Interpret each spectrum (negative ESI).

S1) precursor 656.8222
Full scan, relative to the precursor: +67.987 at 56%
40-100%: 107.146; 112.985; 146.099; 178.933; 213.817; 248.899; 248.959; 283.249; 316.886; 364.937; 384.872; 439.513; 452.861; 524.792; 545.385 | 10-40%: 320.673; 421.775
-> Reads as inorganic or metal-containing ion. Confidence 0.65. Retention 4.2 min. Collision energy 35.

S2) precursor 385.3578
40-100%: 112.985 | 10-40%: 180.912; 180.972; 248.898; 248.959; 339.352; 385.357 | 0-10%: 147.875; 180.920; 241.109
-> Tentative composition C24H47O3-. What was isolated is the M+2 isotope of that ion. The spectrum may be mixed. Retention 4.2 min. Collision energy 35.

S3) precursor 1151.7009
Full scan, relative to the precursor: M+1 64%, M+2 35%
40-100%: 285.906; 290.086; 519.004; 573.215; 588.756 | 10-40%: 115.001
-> Tentative composition C57H103N2O21-. Some main peaks are unassigned, so the spectrum may be mixed. Retention 4.2 min. Collision energy 35.

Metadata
Organism: Homo sapiens
Acquired on: Obitrap ID-X Tribrid
Run details: decomposition stage: Skeletonised; time: 790 days post-mortem; material: tibial bone; method: HILIC, negative ESI, metabolomics; clinical group: deceased body donor
Study: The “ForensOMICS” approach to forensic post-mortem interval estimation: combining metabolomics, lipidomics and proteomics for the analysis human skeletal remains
